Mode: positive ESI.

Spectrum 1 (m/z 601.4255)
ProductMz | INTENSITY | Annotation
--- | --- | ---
105.0679 | 56 | 
119.0857 | 86 | C9H11+
123.0808 | 84 | C8H11O+
133.1009 | 141 | C10H13+
135.0815 | 59 | 
145.1024 | 169 | 
147.0804 | 164 | C10H11O+
157.1016 | 114 | C12H13+
159.1177 | 159 | C12H15+
161.1320 | 59 | C12H17+
163.1128 | 93 | 
165.0914 | 576 | C10H13O2+
166.0929 | 97 | 
171.1183 | 68 | 
181.1224 | 108 | C11H17O2+
183.1190 | 91 | 
187.1473 | 62 | C14H19+
195.1158 | 71 | C15H15+
200.9523 | 79 | 
203.1440 | 273 | C14H19O+
204.1433 | 74 | 
207.1366 | 96 | C13H19O2+
211.1468 | 58 | C16H19+
221.1544 | 1000 | C14H21O2+
222.1565 | 219 | 
247.1705 | 95 | C16H23O2+
287.2005 | 77 | C19H27O2+
352.2453 | 133 | 
484.1934 | 59 | 
491.3499 | 89 | C33H47O3+ loss of C7H10O
499.2117 | 303 | 
500.2182 | 83 | 
501.2275 | 317 | 
502.2290 | 60 | 
583.4148 | 84 | C40H55O3+ loss of H2O
601.4206 | 63 | C40H57O4+ precursor
Annotation?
Tentative composition C40H57O4+. It comes off at 537 s.

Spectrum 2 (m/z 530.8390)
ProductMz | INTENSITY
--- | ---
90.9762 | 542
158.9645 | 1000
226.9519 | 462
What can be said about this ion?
Reads as salt cluster ion (C5H9O12Cl2Na7K+). It comes off at 665 s.

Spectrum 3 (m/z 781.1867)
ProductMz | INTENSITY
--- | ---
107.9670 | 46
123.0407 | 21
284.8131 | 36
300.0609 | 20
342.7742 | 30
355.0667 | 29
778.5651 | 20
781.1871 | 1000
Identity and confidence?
Reads as siloxane background ion. A better scan would help confirm this. It comes off at 621 s.

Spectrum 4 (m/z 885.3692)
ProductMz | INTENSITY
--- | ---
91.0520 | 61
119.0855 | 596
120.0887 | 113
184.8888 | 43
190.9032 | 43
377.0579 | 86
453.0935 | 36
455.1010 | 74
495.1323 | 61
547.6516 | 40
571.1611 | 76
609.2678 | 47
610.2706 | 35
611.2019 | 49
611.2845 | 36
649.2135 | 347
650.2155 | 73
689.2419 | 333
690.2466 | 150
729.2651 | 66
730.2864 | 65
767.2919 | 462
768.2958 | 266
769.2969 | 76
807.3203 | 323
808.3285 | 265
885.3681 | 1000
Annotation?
Neutral losses: C6H6 to 807.3203. Low-mass fragments fit 119.0855 C9H11+. No formula scored well. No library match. It comes off at 565 s.

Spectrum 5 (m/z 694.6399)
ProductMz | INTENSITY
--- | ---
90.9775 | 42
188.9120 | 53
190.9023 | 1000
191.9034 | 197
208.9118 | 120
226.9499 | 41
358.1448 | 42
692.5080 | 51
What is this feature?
Reads as inorganic or metal-containing ion. It comes off at 625 s.

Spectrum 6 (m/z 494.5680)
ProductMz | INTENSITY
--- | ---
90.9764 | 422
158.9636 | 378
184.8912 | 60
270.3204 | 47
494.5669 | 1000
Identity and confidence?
Tentative composition C34H72N+. It comes off at 648 s.

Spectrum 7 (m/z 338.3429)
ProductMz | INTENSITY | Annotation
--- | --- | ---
79.0530 | 176 | 
81.0695 | 351 | C6H9+
83.0486 | 97 | C5H7O+
83.0852 | 1000 | C6H11+
85.1002 | 151 | C6H13+
86.0593 | 202 | C4H8NO+
93.0690 | 477 | C7H9+
95.0853 | 657 | C7H11+
97.0641 | 457 | C6H9O+
97.1008 | 931 | C7H13+
100.0752 | 516 | C5H10NO+
107.0855 | 534 | C8H11+
109.1009 | 431 | C8H13+
111.0798 | 375 | C7H11O+
111.1168 | 323 | C8H15+
114.0913 | 633 | C6H12NO+
121.1011 | 672 | C9H13+
123.1163 | 226 | C9H15+
125.0962 | 338 | C8H13O+
128.1067 | 345 | C7H14NO+
135.1171 | 746 | C10H15+
139.1120 | 252 | C9H15O+ loss of C13H29N
142.1229 | 266 | C8H16NO+ loss of C14H28
149.1326 | 704 | C11H17+ loss of C11H27NO
153.1276 | 242 | C10H17O+ loss of C12H27N
156.1389 | 171 | C9H18NO+ loss of C13H26
163.1486 | 414 | C12H19+ loss of C10H25NO
167.1441 | 98 | C11H19O+ loss of C11H25N
170.1543 | 137 | C10H20NO+ loss of C12H24
177.1650 | 176 | 
184.1702 | 105 | C11H22NO+ loss of C11H22
296.3337 | 184 | 
303.3036 | 321 | C22H39+ loss of H2O + NH3
304.3083 | 97 | 
321.3165 | 329 | C22H41O+ loss of NH3
338.3435 | 604 | C22H44NO+ precursor
What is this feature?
Likely formula C22H43NO ([M+H]+, ion C22H44NO+). It comes off at 575 s.

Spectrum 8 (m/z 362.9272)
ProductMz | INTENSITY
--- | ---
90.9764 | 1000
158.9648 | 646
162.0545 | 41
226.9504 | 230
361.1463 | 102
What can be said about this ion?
Reads as inorganic or metal-containing ion. It comes off at 673 s.

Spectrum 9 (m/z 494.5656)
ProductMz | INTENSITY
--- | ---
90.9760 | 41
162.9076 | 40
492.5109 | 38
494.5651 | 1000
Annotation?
Tentative composition C34H72N+. A better scan would help confirm this. It comes off at 618 s.

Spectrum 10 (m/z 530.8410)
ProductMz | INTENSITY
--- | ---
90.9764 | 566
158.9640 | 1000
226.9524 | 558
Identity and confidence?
Reads as salt cluster ion (C5H9O12Cl2Na7K+). It comes off at 669 s.

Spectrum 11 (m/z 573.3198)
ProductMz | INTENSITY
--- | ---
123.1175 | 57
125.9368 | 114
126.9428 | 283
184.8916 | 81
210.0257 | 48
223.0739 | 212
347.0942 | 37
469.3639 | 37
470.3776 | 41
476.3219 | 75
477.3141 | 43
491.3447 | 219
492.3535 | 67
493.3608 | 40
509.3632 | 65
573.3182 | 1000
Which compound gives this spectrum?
Neutral losses: SO3 to 493.3608. Low-mass fragments fit 123.1175 C9H15+. No formula scored well. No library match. It comes off at 578 s.

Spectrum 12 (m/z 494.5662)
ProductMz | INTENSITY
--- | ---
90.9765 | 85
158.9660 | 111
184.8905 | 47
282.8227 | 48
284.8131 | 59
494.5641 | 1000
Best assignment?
Tentative composition C34H72N+. It comes off at 616 s.

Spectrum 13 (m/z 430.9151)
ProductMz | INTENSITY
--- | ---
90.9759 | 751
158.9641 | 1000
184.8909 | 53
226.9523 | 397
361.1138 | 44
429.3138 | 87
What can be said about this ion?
Reads as salt cluster ion (C6H6O12Na7+). It comes off at 670 s.

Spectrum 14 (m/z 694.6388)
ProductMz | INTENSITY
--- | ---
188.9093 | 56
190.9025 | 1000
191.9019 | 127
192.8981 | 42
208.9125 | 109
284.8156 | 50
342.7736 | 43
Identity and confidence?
Reads as inorganic or metal-containing ion. It comes off at 630 s.

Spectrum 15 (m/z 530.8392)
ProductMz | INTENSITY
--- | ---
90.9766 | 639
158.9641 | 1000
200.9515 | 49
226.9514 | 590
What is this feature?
Reads as salt cluster ion (C5H9O12Cl2Na7K+). It comes off at 674 s.

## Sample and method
Organism or sample type: Kyphosus hawaiiensis
MS platform: maXis
Preparation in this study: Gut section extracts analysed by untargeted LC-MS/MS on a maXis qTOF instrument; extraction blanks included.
Sample: setting: farmed; treatment: Sargassum diet; material: gut (foregut or midgut)
Data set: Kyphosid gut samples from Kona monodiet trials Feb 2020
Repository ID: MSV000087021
